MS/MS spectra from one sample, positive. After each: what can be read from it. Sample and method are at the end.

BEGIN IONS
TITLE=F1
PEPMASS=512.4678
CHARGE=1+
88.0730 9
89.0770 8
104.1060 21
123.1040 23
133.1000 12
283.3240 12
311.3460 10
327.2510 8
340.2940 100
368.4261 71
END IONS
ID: Tentative composition C31H62NO4+. This scan alone may not settle the call. Retention time: 1081 s.

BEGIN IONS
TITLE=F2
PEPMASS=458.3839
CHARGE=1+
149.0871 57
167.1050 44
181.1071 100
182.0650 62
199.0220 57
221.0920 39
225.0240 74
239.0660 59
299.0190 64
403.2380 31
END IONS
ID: Ion formula C26H52NO5+; adduct and structure open. This scan alone may not settle the call. Much of the strong signal is not assigned to this ion. Retention time: 1084 s.

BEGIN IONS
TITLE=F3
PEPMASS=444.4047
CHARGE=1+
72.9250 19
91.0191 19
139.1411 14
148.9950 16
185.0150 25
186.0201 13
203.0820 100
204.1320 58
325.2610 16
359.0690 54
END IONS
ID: Ion formula C26H54NO4+; adduct and structure open. This scan alone may not settle the call. Much of the strong signal is not assigned to this ion. Retention time: 1084 s.

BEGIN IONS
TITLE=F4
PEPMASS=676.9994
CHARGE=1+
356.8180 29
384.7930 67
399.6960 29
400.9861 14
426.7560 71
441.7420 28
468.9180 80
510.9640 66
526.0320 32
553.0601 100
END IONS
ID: Reads as inorganic or metal-containing ion. Estimated probability 0.65. Retention time: 1082 s.

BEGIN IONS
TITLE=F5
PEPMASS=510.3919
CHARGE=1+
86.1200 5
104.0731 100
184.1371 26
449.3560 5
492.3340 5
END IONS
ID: Tentative composition C26H57NO6P+. Much of the strong signal is not assigned to this ion. Retention time: 1084 s.

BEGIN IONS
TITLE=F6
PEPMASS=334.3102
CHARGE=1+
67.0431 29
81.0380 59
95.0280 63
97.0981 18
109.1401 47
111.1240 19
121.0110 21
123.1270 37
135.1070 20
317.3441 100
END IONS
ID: Tentative composition C22H40NO+. Much of the strong signal is not assigned to this ion. Retention time: 1082 s.

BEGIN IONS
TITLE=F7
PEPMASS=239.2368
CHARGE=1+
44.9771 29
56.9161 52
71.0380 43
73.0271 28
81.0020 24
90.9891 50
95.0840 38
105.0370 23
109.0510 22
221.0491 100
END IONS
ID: Ion formula C16H31O+; adduct and structure open. This scan alone may not settle the call. Much of the strong signal is not assigned to this ion. Retention time: 1081 s.

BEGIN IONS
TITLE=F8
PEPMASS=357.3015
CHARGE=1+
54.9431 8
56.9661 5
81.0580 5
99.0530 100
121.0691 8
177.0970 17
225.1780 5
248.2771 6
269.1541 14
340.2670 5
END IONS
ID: Tentative composition C21H41O4+. This scan alone may not settle the call. Much of the strong signal is not assigned to this ion. Retention time: 1080 s.

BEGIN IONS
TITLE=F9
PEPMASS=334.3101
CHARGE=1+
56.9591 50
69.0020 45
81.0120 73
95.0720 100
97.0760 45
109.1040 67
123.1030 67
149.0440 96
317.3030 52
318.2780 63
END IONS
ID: Ion formula C22H40NO+; adduct and structure open. This scan alone may not settle the call. Much of the strong signal is not assigned to this ion. Retention time: 1084 s.

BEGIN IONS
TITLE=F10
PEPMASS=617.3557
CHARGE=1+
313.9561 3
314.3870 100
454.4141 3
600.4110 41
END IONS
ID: Tentative composition C32H49N4O8+. Much of the strong signal is not assigned to this ion. Retention time: 1082 s.

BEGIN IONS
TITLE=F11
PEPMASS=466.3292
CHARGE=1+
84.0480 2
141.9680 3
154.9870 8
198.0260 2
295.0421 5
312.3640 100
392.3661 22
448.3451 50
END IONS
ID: Ion formula C23H49NO6P+; adduct and structure open. This scan alone may not settle the call. Retention time: 1080 s.

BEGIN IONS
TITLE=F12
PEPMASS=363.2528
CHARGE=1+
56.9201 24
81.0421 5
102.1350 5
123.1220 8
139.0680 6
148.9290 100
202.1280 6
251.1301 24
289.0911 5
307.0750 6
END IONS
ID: Ion formula C22H35O4+; adduct and structure open. This scan alone may not settle the call. Much of the strong signal is not assigned to this ion. Retention time: 1084 s.

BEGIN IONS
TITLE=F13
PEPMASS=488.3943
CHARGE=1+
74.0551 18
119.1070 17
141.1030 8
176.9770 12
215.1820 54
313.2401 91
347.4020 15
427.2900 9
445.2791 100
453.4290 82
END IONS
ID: Ion formula C27H54NO6+; adduct and structure open. This scan alone may not settle the call. Much of the strong signal is not assigned to this ion. Retention time: 1082 s.

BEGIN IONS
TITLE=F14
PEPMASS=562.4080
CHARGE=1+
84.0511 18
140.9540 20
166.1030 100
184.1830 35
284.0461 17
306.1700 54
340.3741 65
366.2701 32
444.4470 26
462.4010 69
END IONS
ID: Ion formula C31H57NNaO6+; adduct and structure open. This scan alone may not settle the call. Retention time: 1079 s.

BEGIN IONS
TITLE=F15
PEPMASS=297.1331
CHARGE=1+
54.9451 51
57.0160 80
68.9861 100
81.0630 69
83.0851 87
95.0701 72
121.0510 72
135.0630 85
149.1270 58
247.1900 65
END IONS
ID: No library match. No formula scored well. Retention time: 1079 s.

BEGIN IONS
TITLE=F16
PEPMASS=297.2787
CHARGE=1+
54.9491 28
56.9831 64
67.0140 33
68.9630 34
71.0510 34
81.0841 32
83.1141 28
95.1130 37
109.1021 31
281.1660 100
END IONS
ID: Ion formula C19H37O2+; adduct and structure open. This scan alone may not settle the call. Much of the strong signal is not assigned to this ion. Retention time: 1081 s.

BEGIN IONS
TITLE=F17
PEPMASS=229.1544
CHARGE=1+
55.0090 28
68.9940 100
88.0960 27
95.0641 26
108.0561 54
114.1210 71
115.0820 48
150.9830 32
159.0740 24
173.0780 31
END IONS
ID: Tentative composition C11H21N2O3+. This scan alone may not settle the call. Retention time: 1083 s.

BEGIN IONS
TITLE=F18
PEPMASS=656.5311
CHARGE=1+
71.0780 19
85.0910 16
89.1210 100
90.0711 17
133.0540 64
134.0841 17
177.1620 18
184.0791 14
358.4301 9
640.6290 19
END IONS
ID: Ion formula C34H74NO10+; adduct and structure open. This scan alone may not settle the call. Much of the strong signal is not assigned to this ion. Retention time: 1084 s.

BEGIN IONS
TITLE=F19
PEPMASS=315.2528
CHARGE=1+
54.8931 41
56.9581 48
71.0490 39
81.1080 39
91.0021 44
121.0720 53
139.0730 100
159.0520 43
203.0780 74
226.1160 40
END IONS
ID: Tentative composition C18H35O4+. Much of the strong signal is not assigned to this ion. Retention time: 1084 s.

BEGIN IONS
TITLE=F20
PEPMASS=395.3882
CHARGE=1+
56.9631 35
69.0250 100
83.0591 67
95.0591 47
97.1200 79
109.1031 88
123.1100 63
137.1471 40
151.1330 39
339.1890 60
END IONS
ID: Ion formula C26H51O2+; adduct and structure open. This scan alone may not settle the call. Retention time: 1084 s.

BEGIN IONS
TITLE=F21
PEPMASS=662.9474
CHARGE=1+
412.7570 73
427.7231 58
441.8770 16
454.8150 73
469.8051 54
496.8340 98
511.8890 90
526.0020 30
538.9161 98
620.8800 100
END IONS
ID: Reads as inorganic or metal-containing ion. Estimated probability 0.65. Retention time: 1083 s.

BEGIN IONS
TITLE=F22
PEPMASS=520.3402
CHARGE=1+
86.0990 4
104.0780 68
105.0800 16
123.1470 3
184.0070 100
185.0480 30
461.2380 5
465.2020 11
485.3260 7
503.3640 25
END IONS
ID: Tentative composition C26H51NO7P+. Retention time: 1081 s.

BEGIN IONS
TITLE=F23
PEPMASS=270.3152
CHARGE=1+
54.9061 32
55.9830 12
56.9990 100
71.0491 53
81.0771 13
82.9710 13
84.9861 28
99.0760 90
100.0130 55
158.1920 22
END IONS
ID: Tentative composition C18H40N+. Much of the strong signal is not assigned to this ion. Retention time: 1084 s.

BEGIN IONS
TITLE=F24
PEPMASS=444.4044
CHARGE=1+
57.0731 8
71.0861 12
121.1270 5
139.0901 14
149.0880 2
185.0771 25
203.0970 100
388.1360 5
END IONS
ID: Ion formula C26H54NO4+; adduct and structure open. This scan alone may not settle the call. Much of the strong signal is not assigned to this ion. Retention time: 1083 s.

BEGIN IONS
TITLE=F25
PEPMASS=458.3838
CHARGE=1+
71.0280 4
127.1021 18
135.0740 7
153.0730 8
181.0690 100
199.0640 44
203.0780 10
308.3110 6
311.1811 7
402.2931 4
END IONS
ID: Ion formula C26H52NO5+; adduct and structure open. This scan alone may not settle the call. Much of the strong signal is not assigned to this ion. Retention time: 1083 s.

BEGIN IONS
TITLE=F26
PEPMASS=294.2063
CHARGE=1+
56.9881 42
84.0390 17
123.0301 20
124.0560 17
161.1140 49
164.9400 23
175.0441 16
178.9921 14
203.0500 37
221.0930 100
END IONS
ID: Tentative composition C17H28NO3+. Retention time: 1081 s.

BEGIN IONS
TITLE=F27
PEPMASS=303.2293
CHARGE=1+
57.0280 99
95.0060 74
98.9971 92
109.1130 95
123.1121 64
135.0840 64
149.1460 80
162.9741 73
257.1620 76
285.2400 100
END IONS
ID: Tentative composition C18H32NaO2+. This ion alone may not settle the call. Retention time: 1080 s.

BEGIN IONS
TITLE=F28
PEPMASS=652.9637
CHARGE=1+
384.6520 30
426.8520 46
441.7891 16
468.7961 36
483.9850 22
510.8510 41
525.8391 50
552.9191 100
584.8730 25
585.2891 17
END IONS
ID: Reads as inorganic or metal-containing ion. Estimated probability 0.65. Retention time: 1081 s.

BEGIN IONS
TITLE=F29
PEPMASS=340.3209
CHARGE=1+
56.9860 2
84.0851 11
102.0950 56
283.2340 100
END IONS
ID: Ion formula C21H42NO2+; adduct and structure open. This scan alone may not settle the call. Much of the strong signal is not assigned to this ion. Retention time: 1081 s.

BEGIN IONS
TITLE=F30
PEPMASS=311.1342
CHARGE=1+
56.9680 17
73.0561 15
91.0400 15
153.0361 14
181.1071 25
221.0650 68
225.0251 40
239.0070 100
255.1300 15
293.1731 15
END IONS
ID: Reads as siloxane background ion. This scan alone may not settle the call. Estimated probability 0.93. Retention time: 1083 s.

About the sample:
Species: Homo sapiens
Acquired on: Orbitrap Eclipse
Preparation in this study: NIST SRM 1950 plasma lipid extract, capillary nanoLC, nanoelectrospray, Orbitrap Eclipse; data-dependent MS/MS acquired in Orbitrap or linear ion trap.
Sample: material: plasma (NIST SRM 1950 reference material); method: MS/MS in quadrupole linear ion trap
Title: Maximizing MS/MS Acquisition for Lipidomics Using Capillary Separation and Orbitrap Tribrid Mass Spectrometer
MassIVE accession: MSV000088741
